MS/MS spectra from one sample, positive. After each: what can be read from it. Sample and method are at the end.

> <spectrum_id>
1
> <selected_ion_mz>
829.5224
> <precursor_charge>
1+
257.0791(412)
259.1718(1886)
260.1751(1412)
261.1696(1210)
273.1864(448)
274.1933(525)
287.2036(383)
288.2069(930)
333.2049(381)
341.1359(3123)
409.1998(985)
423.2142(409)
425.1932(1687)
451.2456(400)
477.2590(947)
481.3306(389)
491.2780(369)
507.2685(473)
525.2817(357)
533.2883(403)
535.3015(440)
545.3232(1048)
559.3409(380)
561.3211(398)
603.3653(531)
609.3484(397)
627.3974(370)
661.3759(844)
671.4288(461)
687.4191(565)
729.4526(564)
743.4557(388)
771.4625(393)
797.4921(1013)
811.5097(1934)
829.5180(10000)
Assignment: Mass differences fit H2O to 811.5097, CH4O to 797.4921. It comes off at 11.6 min.

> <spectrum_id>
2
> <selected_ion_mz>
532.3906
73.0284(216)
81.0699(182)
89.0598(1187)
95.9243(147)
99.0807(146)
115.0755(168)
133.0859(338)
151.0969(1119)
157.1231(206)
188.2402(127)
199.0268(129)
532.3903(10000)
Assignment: Fragments with one fitting formula: 133.0859 C6H13O3+, 115.0755 C6H11O2+, 99.0807 C6H11O+, 89.0598 C4H9O2+, 81.0699 C6H9+, 73.0284 C3H5O2+. It comes off at 11.7 min.

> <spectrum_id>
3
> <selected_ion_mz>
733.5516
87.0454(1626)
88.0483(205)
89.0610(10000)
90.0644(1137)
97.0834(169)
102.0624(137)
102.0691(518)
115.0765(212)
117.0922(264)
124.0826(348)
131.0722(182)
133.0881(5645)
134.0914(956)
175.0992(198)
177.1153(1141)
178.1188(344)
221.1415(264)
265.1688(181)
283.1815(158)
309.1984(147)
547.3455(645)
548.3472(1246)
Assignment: Ion formula probably C36H78NO13+. What was isolated is the M+1 isotope of that ion. It comes off at 11.7 min.

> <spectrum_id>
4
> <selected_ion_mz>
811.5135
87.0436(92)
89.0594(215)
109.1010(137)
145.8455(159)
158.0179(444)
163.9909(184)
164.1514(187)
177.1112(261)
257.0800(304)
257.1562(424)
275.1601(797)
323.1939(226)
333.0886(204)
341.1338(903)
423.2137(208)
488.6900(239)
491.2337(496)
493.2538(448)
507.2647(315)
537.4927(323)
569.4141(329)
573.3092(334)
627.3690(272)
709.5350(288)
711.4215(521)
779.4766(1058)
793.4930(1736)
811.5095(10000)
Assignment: Fragments with one fitting formula: 109.1010 C8H13+, 89.0594 C4H9O2+, 87.0436 C4H7O2+. It comes off at 11.7 min.

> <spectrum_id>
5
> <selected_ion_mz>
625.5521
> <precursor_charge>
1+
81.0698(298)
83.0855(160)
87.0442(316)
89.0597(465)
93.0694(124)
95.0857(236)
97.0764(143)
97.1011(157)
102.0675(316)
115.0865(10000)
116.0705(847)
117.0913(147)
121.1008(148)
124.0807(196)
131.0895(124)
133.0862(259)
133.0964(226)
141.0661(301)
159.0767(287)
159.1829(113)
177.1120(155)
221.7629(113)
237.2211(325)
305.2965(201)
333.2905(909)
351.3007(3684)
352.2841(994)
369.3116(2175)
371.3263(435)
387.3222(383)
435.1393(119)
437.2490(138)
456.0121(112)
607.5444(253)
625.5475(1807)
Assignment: [M+H]+ of C37H72N2O5; a weak lead is CCCCCCCCCCCCCCCC(=O)OC(CCCCCCCCCCCCC)CC(=O)NC(CCCN)C(=O)O or something close to it. Estimated probability 0.52. It comes off at 11.7 min.
Possible structures for C37H72N2O5 [M+H]+ (probability): CCCCCCCCCCCCCCCC(=O)OC(CCCCCCCCCCCCC)CC(=O)NC(CCCN)C(=O)O 42% | CCCCCCCCCCCCCCCC(=O)OC(CCCCCCCC)CCCCCCC(=O)NC(CCCN)C(=O)O 4% | other 54%
Peak assignments: 115.0865 C5H11N2O+ | 116.0705 C5H10NO2+ | 333.2905 C21H37N2O+ | 351.3007 C21H39N2O2+ | 352.2841 C21H38NO3+ | 369.3116 C21H41N2O3+ | 371.3263 C21H43N2O3+ | 625.5475 C37H73N2O5+ (precursor)

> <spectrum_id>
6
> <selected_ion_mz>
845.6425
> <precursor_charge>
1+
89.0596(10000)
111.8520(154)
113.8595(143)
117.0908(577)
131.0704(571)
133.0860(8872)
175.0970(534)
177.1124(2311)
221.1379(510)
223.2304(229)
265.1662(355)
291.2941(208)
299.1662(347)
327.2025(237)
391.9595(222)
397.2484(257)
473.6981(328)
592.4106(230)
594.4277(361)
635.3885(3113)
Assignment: Fragments with one fitting formula: 133.0860 C6H13O3+, 131.0704 C6H11O3+, 117.0908 C6H13O2+, 89.0596 C4H9O2+. It comes off at 11.8 min.

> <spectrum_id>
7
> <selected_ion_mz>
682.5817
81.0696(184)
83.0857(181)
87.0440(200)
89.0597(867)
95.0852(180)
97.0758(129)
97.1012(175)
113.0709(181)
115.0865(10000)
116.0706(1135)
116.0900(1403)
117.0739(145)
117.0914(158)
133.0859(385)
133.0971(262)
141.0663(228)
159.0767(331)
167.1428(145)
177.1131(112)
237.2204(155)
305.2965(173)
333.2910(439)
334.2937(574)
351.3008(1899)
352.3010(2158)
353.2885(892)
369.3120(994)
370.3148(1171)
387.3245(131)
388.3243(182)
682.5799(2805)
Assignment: [M+H]+ of C40H76N2O6; a weak lead is CCCCCCCCCCCCCC(CC(=O)NC(CCCN)C(=O)O)OC(=O)CC(O)CCCCCCCC1CC1CCCCCC or something close to it. Likely class: Carboxylic acids and derivatives. What was isolated is the M+1 isotope of that ion. Estimated probability 0.51. It comes off at 11.9 min.

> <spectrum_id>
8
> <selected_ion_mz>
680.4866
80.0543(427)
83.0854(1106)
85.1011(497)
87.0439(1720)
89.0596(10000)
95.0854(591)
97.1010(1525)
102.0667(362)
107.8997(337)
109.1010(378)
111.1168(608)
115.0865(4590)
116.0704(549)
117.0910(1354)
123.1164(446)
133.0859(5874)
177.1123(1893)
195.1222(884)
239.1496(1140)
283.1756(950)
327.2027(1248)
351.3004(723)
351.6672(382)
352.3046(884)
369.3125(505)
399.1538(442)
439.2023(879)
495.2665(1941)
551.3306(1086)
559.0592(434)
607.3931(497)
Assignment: Ion formula probably C35H71NO9P+. Estimated probability 0.60. It comes off at 11.9 min.
Peak assignments: 83.0854 C6H11+ | 85.1011 C6H13+ | 87.0439 C4H7O2+ | 95.0854 C7H11+ | 97.1010 C7H13+ | 111.1168 C8H15+ | 116.0704 C5H10NO2+ | 123.1164 C9H15+ | 195.1222 C8H19O5+ | 239.1496 C10H23O6+ | 351.3004 C19H44O3P+

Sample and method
Sample origin: Burkholderia
MS platform: Orbitrap ID-X
Study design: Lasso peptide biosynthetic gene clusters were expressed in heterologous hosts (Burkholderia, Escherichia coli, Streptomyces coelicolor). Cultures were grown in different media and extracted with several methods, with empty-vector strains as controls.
Method: Orbitrap ID-X LC-MS/MS
Medium: M20
Extract: methanol pellet extraction
Study: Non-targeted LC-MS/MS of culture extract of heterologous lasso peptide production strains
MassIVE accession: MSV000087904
